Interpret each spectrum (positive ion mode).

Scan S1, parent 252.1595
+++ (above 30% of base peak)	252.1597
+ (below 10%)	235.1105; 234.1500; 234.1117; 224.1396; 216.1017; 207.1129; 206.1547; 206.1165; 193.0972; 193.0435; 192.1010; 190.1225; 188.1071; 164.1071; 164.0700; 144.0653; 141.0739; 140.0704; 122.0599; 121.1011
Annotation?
Best ion formula, uncertain: C14H22NO3+. Elutes at 2.7 min.

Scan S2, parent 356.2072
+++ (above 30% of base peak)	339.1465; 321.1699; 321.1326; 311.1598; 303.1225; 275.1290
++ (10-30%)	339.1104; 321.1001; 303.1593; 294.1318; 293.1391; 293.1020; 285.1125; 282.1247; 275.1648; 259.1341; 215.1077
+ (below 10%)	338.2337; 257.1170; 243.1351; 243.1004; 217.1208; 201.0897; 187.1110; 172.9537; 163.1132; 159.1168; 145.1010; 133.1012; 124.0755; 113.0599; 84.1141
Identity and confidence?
Best ion formula, uncertain: C18H30NO6+. Elutes at 3.4 min.

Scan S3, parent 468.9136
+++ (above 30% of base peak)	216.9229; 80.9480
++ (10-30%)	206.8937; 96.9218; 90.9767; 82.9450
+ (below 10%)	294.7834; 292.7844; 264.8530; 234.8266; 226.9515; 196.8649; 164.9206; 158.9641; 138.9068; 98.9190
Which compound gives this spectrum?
Likely inorganic or metal-containing ion. Confidence 0.80. Elutes at 0.6 min.

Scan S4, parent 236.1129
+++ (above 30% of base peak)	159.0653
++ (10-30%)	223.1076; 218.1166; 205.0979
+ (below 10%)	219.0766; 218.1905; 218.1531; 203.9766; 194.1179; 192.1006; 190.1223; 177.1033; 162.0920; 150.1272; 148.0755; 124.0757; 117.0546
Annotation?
[M+NH4]+ of C9H14O6, probably triacetin, CC(=O)OCC(COC(C)=O)OC(C)=O. Confidence 0.78. Elutes at 2.8 min.
Annotated peaks: 159.0653: C7H11O4+
Chance of each structure for C9H14O6 [M+NH4]+: 78% triacetin, CC(=O)OCC(COC(C)=O)OC(C)=O; 4% 1,1-diacetyloxypropan-2-yl acetate, CC(=O)OC(C)C(OC(C)=O)OC(C)=O; 18% something else

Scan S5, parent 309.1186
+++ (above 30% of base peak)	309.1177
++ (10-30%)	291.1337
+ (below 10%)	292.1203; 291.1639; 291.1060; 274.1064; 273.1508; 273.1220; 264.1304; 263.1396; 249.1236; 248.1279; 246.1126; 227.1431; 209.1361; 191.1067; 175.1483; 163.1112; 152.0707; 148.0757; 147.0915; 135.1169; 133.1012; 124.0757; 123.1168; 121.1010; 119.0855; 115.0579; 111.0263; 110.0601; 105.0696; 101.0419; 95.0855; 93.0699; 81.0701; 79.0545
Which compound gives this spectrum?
Fragments with one fitting formula: 152.0707 C8H10NO2+, 147.0915 C9H11N2+, 124.0757 C7H10NO+, 110.0601 C6H8NO+, 105.0696 C8H9+, 95.0855 C7H11+, 93.0699 C7H9+, 81.0701 C6H9+, 79.0545 C6H7+. Formula: undetermined. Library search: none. Elutes at 2.4 min.

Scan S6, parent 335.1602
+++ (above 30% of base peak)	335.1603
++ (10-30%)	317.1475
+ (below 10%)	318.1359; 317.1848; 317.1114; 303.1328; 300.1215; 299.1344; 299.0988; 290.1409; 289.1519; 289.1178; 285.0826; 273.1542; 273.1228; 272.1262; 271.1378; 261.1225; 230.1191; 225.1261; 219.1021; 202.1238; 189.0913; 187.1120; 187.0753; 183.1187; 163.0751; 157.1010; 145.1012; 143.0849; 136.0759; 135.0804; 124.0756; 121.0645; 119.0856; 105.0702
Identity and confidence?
Best ion formula, uncertain: C17H23N2O5+. Another ion of the same compound would help confirm this. Elutes at 3.5 min.

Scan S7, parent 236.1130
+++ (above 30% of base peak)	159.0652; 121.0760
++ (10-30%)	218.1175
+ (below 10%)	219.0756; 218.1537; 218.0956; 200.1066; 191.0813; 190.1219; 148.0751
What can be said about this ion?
[M+NH4]+ of C9H14O6, probably triacetin, CC(=O)OCC(COC(C)=O)OC(C)=O. A better scan would help confirm this. Confidence 0.76. Elutes at 2.5 min.
Annotated peaks: 159.0652: C7H11O4+
Chance of each structure for C9H14O6 [M+NH4]+: 76% triacetin, CC(=O)OCC(COC(C)=O)OC(C)=O; 4% 1,1-diacetyloxypropan-2-yl acetate, CC(=O)OC(C)C(OC(C)=O)OC(C)=O; 20% something else

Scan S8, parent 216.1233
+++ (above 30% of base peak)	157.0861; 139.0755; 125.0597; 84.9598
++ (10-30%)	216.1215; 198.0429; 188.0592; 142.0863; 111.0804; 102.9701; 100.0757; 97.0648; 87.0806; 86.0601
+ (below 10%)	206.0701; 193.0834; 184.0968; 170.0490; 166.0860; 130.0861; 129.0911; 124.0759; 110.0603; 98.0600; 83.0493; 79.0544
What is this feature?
C10H18NO4+; most likely C10H17NO4 as [M+H]+. No structure assigned. Confidence 0.86. Elutes at 2.6 min.
Annotated peaks: 216.1215: C10H18NO4+ (precursor); 166.0860: C9H12NO2+; 157.0861: C8H13O3+; 142.0863: C7H12NO2+; 139.0755: C8H11O2+; 125.0597: C7H9O2+; 124.0759: C7H10NO+; 111.0804: C7H11O+; 110.0603: C6H8NO+; 100.0757: C5H10NO+; 98.0600: C5H8NO+; 97.0648: C6H9O+; 87.0806: C5H11O+; 86.0601: C4H8NO+; 83.0493: C5H7O+

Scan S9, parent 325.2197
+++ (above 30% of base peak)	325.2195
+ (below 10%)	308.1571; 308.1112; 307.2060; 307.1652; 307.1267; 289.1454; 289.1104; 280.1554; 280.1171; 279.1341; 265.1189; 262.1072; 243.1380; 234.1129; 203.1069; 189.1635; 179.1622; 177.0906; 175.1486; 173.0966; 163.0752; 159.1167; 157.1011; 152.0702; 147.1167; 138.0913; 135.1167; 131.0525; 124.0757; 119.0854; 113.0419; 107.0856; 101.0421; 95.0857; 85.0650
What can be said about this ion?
Best ion formula, uncertain: C19H33O2S+. Elutes at 3.3 min.

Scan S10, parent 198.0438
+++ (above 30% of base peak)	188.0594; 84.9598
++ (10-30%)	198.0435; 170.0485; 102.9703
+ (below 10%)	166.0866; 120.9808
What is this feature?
Probably not a sample metabolite as such: calcium adduct ion, CaC7H12NO3+. Confidence 0.80. Elutes at 2.6 min.

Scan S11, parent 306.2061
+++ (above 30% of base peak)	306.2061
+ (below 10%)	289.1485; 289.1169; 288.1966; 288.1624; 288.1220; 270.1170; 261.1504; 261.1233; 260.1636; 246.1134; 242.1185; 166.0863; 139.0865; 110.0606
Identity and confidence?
Best ion formula, uncertain: C18H28NO3+. This spectrum alone may not be enough to confirm it. Elutes at 3.2 min.

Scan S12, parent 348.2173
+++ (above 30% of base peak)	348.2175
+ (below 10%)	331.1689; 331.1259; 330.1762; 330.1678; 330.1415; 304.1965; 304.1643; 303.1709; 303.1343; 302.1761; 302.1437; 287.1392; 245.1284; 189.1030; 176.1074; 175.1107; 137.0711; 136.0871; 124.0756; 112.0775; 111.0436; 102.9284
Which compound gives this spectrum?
Best ion formula, uncertain: C20H30NO4+. A better scan would help confirm this. Elutes at 3.4 min.

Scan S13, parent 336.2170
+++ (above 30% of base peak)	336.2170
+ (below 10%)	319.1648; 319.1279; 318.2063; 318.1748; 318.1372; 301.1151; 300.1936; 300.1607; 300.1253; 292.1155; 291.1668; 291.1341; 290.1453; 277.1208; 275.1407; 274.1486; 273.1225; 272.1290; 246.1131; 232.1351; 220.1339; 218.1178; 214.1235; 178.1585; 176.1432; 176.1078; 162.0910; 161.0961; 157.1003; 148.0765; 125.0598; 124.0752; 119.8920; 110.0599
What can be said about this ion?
Best ion formula, uncertain: C19H30NO4+. Elutes at 3.4 min.

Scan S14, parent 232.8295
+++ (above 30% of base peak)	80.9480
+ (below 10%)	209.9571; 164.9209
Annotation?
Likely inorganic or metal-containing ion. Confidence 0.80. Elutes at 0.7 min.

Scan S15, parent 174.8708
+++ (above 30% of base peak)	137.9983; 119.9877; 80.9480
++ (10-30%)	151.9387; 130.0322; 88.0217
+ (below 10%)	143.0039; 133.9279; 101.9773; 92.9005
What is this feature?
Likely inorganic or metal-containing ion. Confidence 0.80. Elutes at 0.7 min.

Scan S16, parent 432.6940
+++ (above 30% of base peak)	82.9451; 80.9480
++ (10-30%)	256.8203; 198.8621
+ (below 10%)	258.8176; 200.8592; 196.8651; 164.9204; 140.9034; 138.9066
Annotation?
Likely inorganic or metal-containing ion. Confidence 0.80. Elutes at 0.7 min.

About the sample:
Source given for the study: environmental samples
Instrument: Q Exactive
This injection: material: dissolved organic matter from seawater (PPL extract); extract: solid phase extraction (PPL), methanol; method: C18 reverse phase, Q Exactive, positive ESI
Data set: Lab ETNP 2017 and 2018
Repository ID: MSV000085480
